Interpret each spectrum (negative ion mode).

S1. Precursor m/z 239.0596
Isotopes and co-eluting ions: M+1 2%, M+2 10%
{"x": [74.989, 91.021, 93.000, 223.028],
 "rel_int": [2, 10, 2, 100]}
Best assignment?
Candidate ion formulas, none certain: C11H12ClN2O2- (score 0.69, explains 87%). If right, neutral C11H13ClN2O2, [M-H]-. tR 3.6 min.

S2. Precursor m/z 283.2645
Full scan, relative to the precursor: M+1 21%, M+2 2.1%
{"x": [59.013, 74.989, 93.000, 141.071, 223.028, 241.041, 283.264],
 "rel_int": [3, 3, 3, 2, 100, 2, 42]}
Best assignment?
Best ion formula, uncertain: C18H35O2-. Some main peaks are unassigned, so the spectrum may be mixed. tR 3.9 min.

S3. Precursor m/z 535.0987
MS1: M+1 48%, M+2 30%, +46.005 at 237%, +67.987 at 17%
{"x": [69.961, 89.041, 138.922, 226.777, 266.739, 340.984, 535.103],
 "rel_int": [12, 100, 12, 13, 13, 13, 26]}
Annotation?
Reads as inorganic or metal-containing ion. Confidence 0.65. tR 3.1 min.

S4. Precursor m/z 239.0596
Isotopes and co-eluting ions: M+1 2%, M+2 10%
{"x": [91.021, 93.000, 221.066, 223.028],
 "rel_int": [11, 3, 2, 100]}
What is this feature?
Candidate ion formulas, none certain: C11H12ClN2O2- (score 0.19, explains 76%). tR 4.0 min.

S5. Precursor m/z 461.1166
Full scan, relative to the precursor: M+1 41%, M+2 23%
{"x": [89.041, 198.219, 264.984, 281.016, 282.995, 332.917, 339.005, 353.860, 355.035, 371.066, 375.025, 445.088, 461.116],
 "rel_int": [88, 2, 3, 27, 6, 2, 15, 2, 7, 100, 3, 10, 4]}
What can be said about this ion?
Candidate ion formulas, none certain: C25H19ClFN4O2- (score 0.15, explains 84%). tR 4.0 min.

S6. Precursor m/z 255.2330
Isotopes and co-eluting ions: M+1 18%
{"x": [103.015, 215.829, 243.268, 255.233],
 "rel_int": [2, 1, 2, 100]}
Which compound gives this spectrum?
Best ion formula, uncertain: C16H31O2-. tR 3.2 min.

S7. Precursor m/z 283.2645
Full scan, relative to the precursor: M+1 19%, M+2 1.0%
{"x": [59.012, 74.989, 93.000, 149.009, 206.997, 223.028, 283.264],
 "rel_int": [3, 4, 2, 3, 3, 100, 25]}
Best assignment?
Best ion formula, uncertain: C18H35O2-. Some main peaks are unassigned, so the spectrum may be mixed. tR 3.2 min.

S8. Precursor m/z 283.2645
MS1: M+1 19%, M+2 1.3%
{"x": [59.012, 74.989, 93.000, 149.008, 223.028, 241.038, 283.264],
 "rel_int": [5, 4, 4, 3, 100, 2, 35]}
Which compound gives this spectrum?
Best ion formula, uncertain: C18H35O2-. Some main peaks are unassigned, so the spectrum may be mixed. tR 3.3 min.

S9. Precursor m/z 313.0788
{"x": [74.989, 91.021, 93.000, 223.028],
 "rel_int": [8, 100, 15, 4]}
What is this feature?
Candidate ion formulas, none certain: C14H18ClN2O2S- (score 0.18, explains 84%). tR 3.2 min.

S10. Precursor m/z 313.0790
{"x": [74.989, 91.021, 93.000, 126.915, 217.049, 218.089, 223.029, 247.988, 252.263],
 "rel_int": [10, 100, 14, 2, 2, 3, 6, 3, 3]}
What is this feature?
Candidate ion formulas, none certain: C12H17N4O2S2- (score 0.08, explains 82%). tR 3.7 min.

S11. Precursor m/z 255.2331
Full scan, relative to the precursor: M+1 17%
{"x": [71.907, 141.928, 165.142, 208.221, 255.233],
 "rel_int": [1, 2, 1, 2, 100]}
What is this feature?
The ion is C16H31O2-. tR 3.4 min.

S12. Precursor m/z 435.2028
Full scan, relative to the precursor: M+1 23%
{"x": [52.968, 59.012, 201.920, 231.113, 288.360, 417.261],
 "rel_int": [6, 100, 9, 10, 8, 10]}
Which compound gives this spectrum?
Best ion formula, uncertain: C23H31O8-. tR 3.8 min.

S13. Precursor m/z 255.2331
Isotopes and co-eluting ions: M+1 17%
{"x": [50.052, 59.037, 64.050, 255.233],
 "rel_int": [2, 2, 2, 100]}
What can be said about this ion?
The ion is C16H31O2-. tR 3.8 min.

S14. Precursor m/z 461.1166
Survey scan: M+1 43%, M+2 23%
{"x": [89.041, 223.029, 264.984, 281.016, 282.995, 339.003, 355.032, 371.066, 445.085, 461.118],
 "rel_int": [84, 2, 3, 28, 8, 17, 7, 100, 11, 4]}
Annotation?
Not annotated. tR 3.5 min.

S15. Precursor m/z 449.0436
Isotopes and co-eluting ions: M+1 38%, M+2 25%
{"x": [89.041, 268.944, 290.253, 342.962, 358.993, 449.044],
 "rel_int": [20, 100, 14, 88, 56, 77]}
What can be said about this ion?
Reads as inorganic or metal-containing ion. A better scan would help confirm this. Confidence 0.78. tR 3.1 min.

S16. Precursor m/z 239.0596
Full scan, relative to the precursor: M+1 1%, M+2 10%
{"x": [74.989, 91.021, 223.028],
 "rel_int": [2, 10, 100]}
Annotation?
Candidate ion formulas, none certain: C11H12ClN2O2- (score 0.67, explains 92%). If right, neutral C11H13ClN2O2, [M-H]-. tR 3.2 min.

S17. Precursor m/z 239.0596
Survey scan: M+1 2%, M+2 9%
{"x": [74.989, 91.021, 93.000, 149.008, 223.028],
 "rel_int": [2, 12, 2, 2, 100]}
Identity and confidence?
Candidate ion formulas, none certain: C11H12ClN2O2- (score 0.19, explains 60%). tR 3.7 min.

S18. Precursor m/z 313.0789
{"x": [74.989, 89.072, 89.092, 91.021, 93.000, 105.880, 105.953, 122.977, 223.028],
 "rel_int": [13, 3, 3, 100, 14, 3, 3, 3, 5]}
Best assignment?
Candidate ion formulas, none certain: C14H18ClN2O2S- (score 0.51, explains 88%). If right, neutral C14H19ClN2O2S, [M-H]-. tR 3.9 min.

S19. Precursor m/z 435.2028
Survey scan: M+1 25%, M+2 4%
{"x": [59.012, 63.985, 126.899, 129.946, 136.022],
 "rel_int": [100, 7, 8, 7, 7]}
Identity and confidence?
Best ion formula, uncertain: C23H31O8-. tR 4.0 min.

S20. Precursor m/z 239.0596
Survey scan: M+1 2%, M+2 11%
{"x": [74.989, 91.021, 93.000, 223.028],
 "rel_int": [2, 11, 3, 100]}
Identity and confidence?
Candidate ion formulas, none certain: C8H15O6S- (score 0.24, explains 53%); C11H12ClN2O2- (score 0.19, explains 61%). tR 3.9 min.

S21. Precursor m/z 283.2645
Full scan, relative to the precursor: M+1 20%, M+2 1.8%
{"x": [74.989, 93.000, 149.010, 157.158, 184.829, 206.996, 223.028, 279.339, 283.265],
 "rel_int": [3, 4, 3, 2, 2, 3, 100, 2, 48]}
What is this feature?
Best ion formula, uncertain: C18H35O2-. Some main peaks are unassigned, so the spectrum may be mixed. tR 4.0 min.

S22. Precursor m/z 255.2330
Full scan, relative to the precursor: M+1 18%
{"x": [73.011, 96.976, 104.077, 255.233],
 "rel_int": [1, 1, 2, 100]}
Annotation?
Best ion formula, uncertain: C16H31O2-. tR 4.0 min.

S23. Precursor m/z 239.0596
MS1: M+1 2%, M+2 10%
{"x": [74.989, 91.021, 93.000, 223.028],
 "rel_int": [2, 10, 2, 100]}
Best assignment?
Candidate ion formulas, none certain: C11H12ClN2O2- (score 0.16, explains 66%). tR 3.3 min.

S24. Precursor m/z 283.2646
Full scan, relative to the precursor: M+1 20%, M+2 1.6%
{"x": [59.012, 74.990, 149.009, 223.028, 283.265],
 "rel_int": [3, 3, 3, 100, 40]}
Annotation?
Best ion formula, uncertain: C18H35O2-. Some main peaks are unassigned, so the spectrum may be mixed. tR 3.6 min.

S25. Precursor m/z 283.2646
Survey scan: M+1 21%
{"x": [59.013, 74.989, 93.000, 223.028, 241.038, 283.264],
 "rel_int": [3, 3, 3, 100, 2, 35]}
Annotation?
Best ion formula, uncertain: C18H35O2-. Some main peaks are unassigned, so the spectrum may be mixed. tR 3.4 min.

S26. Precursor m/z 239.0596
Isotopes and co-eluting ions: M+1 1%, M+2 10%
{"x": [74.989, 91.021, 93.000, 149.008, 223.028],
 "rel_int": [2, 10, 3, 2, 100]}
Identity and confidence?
Candidate ion formulas, none certain: C8H15O6S- (score 0.23, explains 57%); C11H12ClN2O2- (score 0.18, explains 65%). tR 3.5 min.

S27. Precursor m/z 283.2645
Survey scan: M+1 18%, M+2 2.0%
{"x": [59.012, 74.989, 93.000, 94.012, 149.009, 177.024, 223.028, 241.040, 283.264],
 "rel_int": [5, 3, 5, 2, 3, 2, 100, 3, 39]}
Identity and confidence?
Best ion formula, uncertain: C18H35O2-. Some main peaks are unassigned, so the spectrum may be mixed. tR 3.7 min.

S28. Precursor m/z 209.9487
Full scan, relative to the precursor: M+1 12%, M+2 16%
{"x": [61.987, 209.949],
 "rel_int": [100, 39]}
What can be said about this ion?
Reads as inorganic or metal-containing ion. Confidence 0.65. tR 3.8 min.

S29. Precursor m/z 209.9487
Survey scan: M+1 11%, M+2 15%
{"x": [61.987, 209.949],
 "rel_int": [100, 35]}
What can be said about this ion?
Reads as inorganic or metal-containing ion. Confidence 0.65. tR 4.1 min.

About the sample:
Species: Homo sapiens
Mass spectrometer: Thermo Scientific Q Exactive Orbitrap
Study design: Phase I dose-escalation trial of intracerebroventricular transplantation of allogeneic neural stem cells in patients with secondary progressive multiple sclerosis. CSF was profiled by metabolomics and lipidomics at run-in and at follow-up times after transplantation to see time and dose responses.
Preparation in this study: 40 µL CSF extracted with cold MeOH:MeCN:H2O (5:3:2), shaken, centrifuged; supernatant analysed by UHPLC-MS on Q Exactive or Exploris 120, positive and negative modes, metabolomics, lipidomics and oxylipin panels.
Material: cerebrospinal fluid
Clinical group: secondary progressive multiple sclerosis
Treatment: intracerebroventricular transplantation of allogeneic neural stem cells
Time: run-in start (before transplantation)
Method: lipidomics negative mode
Title: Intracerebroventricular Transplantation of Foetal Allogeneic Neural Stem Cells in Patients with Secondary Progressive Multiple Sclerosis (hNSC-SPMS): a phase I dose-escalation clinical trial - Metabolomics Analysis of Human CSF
